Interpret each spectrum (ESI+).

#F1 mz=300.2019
89.0599 100 C4H9O2+
133.0859 13 C6H13O3+
199.0754 11
84.9598 9
241.0865 5
145.1014 5 C11H13+
201.9188 5
87.0441 4 C4H7O2+
210.0442 4
147.1166 4
89.9151 4
207.8620 4
161.9062 4
102.9704 4
What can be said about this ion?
[M+NH4]+ of C12H26O7; best candidate, uncertain: Hexaethylene glycol, OCCOCCOCCOCCOCCOCCO. A better scan would help confirm this. (p = 0.58). CE 40.
Chance of each structure for C12H26O7 [M+NH4]+: 58% Hexaethylene glycol, OCCOCCOCCOCCOCCOCCO; 42% other

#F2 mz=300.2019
89.0599 100 C4H9O2+
133.0858 13 C6H13O3+
84.9597 9
183.0806 5
105.0698 5 C8H9+
151.8917 5
164.0273 4
62.0601 4
133.1010 4 C10H13+
71.0789 4
222.0928 4
74.9208 4
56.9648 4
68.9782 3
Which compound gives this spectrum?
[M+NH4]+ of C12H26O7; best candidate, uncertain: Hexaethylene glycol, OCCOCCOCCOCCOCCOCCO. A better scan would help confirm this. (p = 0.58). CE 40.
Chance of each structure for C12H26O7 [M+NH4]+: 58% Hexaethylene glycol, OCCOCCOCCOCCOCCOCCO; 42% other

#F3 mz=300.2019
89.0599 100 C4H9O2+
133.0857 14 C6H13O3+
84.9597 9
146.0412 8
161.0647 7
210.0435 6
220.9267 4
56.9648 4
107.0704 4
238.1694 4
288.8253 4
251.0803 4
133.0174 4
132.9644 4
Which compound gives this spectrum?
[M+NH4]+ of C12H26O7; best candidate, uncertain: Hexaethylene glycol, OCCOCCOCCOCCOCCOCCO. A better scan would help confirm this. (p = 0.58). CE 40.
Chance of each structure for C12H26O7 [M+NH4]+: 58% Hexaethylene glycol, OCCOCCOCCOCCOCCOCCO; 42% other

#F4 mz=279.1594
165.0911 100 C10H13O2+
149.0233 56 C8H5O3+
137.0961 16 C9H13O+
219.0568 16
200.9188 12
84.9598 10
91.0543 10 C7H7+
92.0575 6
120.0808 6
119.0016 6
163.0277 5
178.2281 5
105.0700 4 C8H9+
218.9291 4
Identity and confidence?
Likely formula C16H22O4 ([M+H]+, ion C16H23O4+). (p = 0.79). CE 40.
Chance of each structure for C16H22O4 [M+H]+: 8% alpha-tocopheronolactone, Cc1c(C)c(O)c(CCC2(C)CCC(=O)O2)c(C)c1O; 4% COC(=O)CCC1CCc2c(C)c(O)c(C)c(C)c2O1; 88% other

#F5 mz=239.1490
89.0599 100 C4H9O2+
198.0242 10
84.9599 8
211.1079 5
134.0963 5
56.9648 4
190.9340 4
197.0279 4
67.0543 4
95.0856 4
208.0730 3
163.0388 3
70.0651 3
87.0441 3
Which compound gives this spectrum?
Tentatively pentaethylene glycol, OCCOCCOCCOCCOCCO or a related isomer (C10H22O6, [M+H]+). (p = 0.64). CE 40.
Chance of each structure for C10H22O6 [M+H]+: 43% pentaethylene glycol, OCCOCCOCCOCCOCCO; 57% other

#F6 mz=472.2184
165.0911 100 C10H13O2+
261.1485 13 C16H21O3+
141.0184 3
85.0285 3
127.0753 2
What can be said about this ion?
Likely alpha-CEHC glucuronide, Cc1c(C)c2c(c(C)c1OC1OC(C(=O)O)C(O)C(O)C1O)CCC(C)(CCC(=O)O)O2 or a close isomer (C22H30O10, [M+NH4]+). (p = 0.85). CE 30.
Chance of each structure for C22H30O10 [M+NH4]+: 36% alpha-CEHC glucuronide, Cc1c(C)c2c(c(C)c1OC1OC(C(=O)O)C(O)C(O)C1O)CCC(C)(CCC(=O)O)O2; 64% other

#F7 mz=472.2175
165.0911 100 C10H13O2+
261.1487 12 C16H21O3+
279.1596 4 C16H23O4+
85.0283 4 C4H5O2+
141.0183 3
145.0498 3
178.2246 3
296.1279 2
295.1524 2
127.0754 2
Which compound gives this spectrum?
Likely alpha-CEHC glucuronide, Cc1c(C)c2c(c(C)c1OC1OC(C(=O)O)C(O)C(O)C1O)CCC(C)(CCC(=O)O)O2 or a close isomer (C22H30O10, [M+NH4]+). Likely class: Organooxygen compounds. (p = 0.84). CE 30.
Chance of each structure for C22H30O10 [M+NH4]+: 35% alpha-CEHC glucuronide, Cc1c(C)c2c(c(C)c1OC1OC(C(=O)O)C(O)C(O)C1O)CCC(C)(CCC(=O)O)O2; 65% other

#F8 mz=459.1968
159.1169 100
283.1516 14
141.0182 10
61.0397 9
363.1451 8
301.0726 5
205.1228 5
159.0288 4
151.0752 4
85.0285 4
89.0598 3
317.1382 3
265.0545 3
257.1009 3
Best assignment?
Fragments with one fitting formula: 159.1169 C12H15+, 141.0182 C6H5O4+. CE 30.

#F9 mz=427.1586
251.1259 100 C12H20NaO4+
251.1627 5 C13H24NaO3+
178.2278 4
427.1600 3 C18H28NaO10+ (precursor)
269.1237 3
275.0627 3
404.1331 3
207.0321 2
What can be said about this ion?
Likely formula C18H28O10 ([M+Na]+, ion C18H28NaO10+). A better scan would help confirm this. (p = 0.84). CE 30.

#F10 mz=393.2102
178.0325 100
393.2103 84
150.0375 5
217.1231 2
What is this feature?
Tentative composition C16H34NaO9+. Another ion of the same compound would help confirm this. CE 30.

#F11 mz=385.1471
209.1148 100 C10H18NaO3+
297.1012 9
191.1043 8 C10H16NaO2+
217.0323 6 C6H10NaO7+
227.0953 6
269.1060 4
366.9619 4
123.1166 4
178.2171 4
308.2950 4
300.1001 4
153.1432 4
232.9278 4
230.8094 4
Annotation?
Likely formula C16H26O9 ([M+Na]+, ion C16H26NaO9+). A better scan would help confirm this. (p = 0.81). CE 30.

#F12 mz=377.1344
201.1024 100 C12H13N2O+
123.0556 11 C6H7N2O+
136.0482 5
171.0804 3
201.0740 3
201.0528 3
335.1183 2
200.0710 2
Which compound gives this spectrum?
Tentative composition C18H21N2O7+. (p = 0.62). CE 30.

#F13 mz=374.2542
374.2538 100 C19H36NO6+ (precursor)
135.1170 76 C10H15+
171.1382 30 C10H19O2+
85.0287 26 C4H5O2+
153.1273 20 C10H17O+
178.2247 16
60.0808 16 C3H10N+
107.0854 12 C8H11+
144.1020 9 C7H14NO2+
109.1011 9 C8H13+
213.0756 9
177.1269 7 C12H17O+
145.0492 7 C6H9O4+
251.8985 6
Annotation?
Likely formula C19H35NO6 ([M+H]+, ion C19H36NO6+). (p = 0.72). CE 30.

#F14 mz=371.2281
89.0599 100 C4H9O2+
133.0860 34 C6H13O3+
273.0635 6
255.0540 6
195.0654 6 C10H11O4+
87.0439 5 C4H7O2+
353.0903 5
129.0546 4 C6H9O3+
195.1004 4
148.0722 3
149.0957 3
246.0251 3
351.8647 3
125.9811 3
Which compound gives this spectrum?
Tentative composition C16H35O9+. A better scan would help confirm this. (p = 0.76). CE 30.

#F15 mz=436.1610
436.1604 100 C21H26NO9+ (precursor)
260.1284 16 C15H18NO3+
261.0737 1
Best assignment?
Tentative composition C21H26NO9+. A better scan would help confirm this. (p = 0.83). CE 15.

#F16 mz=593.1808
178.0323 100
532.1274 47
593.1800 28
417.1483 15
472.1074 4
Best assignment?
Mass differences fit C6H8O6 to 417.1483. Formula candidates: C21H34N2NaO16+ (score 0.38, explains 95%). CE 20.

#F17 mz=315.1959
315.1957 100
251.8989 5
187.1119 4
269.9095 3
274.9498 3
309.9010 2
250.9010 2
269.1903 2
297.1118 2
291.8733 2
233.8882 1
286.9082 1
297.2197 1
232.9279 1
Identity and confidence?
Tentative composition C20H27O3+. Possibly formed in the source. CE 10.

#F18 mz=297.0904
168.0475 100 C8H10NOS+
130.0495 65 C5H8NO3+
132.0110 50 C4H6NO2S+
162.0217 19 C5H8NO3S+
232.9280 18
88.0389 14 C3H6NO2+
214.9175 13
134.0597 11 C8H8NO+
84.0440 9 C4H6NO+
85.0280 8 C4H5O2+
166.0318 7 C8H8NOS+
250.9388 5
169.0511 5
136.0614 5 C4H10NO4+
Identity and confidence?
Composition C13H17N2O4S+; not identified further. Likely class: Carboxylic acids and derivatives. A better scan would help confirm this. (p = 0.96). CE 25.

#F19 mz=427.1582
251.1257 100 C12H20NaO4+
427.1582 90 C18H28NaO10+ (precursor)
251.1635 5
386.0952 4
233.1158 3
404.1318 2
Annotation?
Likely formula C18H28O10 ([M+Na]+, ion C18H28NaO10+). (p = 0.90). CE 15.

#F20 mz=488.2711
103.0393 100 C4H7O3+
133.0862 26 C6H13O3+
89.0601 18 C4H9O2+
147.0655 15 C6H11O4+
395.2286 14 C18H35O9+ (loss of C2H7NO3)
87.0443 11 C4H7O2+
177.1124 10 C8H17O4+
131.0706 9 C6H11O3+
207.1231 8 C9H19O5+
235.1176 8 C10H19O6+
191.0915 6 C8H15O5+
175.0968 6 C8H15O4+
407.2280 6 C19H35O9+ (loss of CH7NO3)
113.0598 5 C6H9O2+
Best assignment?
Likely formula C20H38O12 ([M+NH4]+, ion C20H42NO12+). (p = 0.88). CE 25.
Chance of each structure for C20H38O12 [M+NH4]+: 15% CCOC(=O)COCCOCCOCCOCCOCCOCCOCCOCC(=O)O (in silico); 13% COC(=O)CCOCCOCCOCCOCCOCCOCCOCCOCC(=O)O; 4% COC(=O)COCCOCCOCCOCCOCCOCCOCCOCC(=O)OC; 3% CC(=O)OCCOCCOCCOCCOCCOCCOCCOCCOCC(=O)O; 65% other

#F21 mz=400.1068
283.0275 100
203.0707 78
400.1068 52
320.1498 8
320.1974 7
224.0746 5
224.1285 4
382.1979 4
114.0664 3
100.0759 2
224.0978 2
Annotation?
Formula candidates: C17H22NO8S+ (score 0.45, explains 73%). CE 15.

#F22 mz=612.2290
450.1759 100 C22H28NO9+
274.1439 70 C16H20NO3+
612.2288 63 C28H38NO14+ (precursor)
436.1967 33 C22H30NO8+
189.0548 6 C11H9O3+
213.1233 3
Which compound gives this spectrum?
Likely formula C28H37NO14 ([M+H]+, ion C28H38NO14+). (p = 0.75). CE 20.

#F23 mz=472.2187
279.1594 100 C16H23O4+
165.0913 11 C10H13O2+
261.1490 7 C16H21O3+
321.0817 3
455.1927 2
163.0603 2
Annotation?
Tentatively alpha-CEHC glucuronide, Cc1c(C)c2c(c(C)c1OC1OC(C(=O)O)C(O)C(O)C1O)CCC(C)(CCC(=O)O)O2 or a related isomer (C22H30O10, [M+NH4]+). (p = 0.59). CE 10.

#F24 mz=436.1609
436.1610 100 C21H26NO9+ (precursor)
260.1284 19 C15H18NO3+
372.2395 3
178.2262 1
260.0611 1
What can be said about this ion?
Tentative composition C21H26NO9+. (p = 0.85). CE 15.
Chance of each structure for C21H25NO9 [M+H]+: 9% CC12c3c4ccc(OC5OC(C(=O)O)C(O)C(O)C5O)c3OC1C(O)CCC2C(=N)C4; 4% Cc1c(OC2OC(C(=O)O)C(O)C(O)C2O)c(=O)ccn1C(CO)Cc1ccccc1; 87% other

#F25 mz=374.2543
374.2541 100 C19H36NO6+ (precursor)
181.0860 2 C10H13O3+
333.0790 1
What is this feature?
Tentative composition C19H36NO6+. A better scan would help confirm this. (p = 0.76). CE 10.

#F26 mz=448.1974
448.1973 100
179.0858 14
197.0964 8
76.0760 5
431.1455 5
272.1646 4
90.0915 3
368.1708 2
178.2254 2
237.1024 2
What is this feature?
Mass differences fit C6H8O6 to 272.1646. Formula candidates: C23H30NO8+ (score 0.74, explains 74%). Assuming C23H30NO8+: fragment formulas: 368.1708 C18H26NO7+, 272.1646 C17H22NO2+, 197.0964 C14H13O+, 179.0858 C14H11+. CE 10.

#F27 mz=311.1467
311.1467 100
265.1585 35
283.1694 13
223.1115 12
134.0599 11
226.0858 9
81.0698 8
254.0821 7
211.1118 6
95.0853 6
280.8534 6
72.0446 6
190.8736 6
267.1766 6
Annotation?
Fragments with one fitting formula: 134.0599 C8H8NO+, 95.0853 C7H11+, 81.0698 C6H9+, 72.0446 C3H6NO+. CE 30.

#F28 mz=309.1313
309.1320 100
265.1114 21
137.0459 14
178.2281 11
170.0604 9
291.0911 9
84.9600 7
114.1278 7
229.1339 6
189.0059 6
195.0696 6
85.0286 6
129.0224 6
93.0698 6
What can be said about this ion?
Fragments with one fitting formula: 137.0459 C5H5N4O+, 114.1278 C7H16N+, 93.0698 C7H9+, 85.0286 C4H5O2+. CE 30.

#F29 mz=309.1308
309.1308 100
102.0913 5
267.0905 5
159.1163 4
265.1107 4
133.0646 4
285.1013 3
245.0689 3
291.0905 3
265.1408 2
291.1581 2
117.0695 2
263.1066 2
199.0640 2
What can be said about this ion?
Mass differences fit CO2 to 265.1408. Fragments with one fitting formula: 133.0646 C9H9O+, 102.0913 C5H12NO+. CE 30.

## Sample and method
Organism listed for the study: Homo sapiens
Dataset: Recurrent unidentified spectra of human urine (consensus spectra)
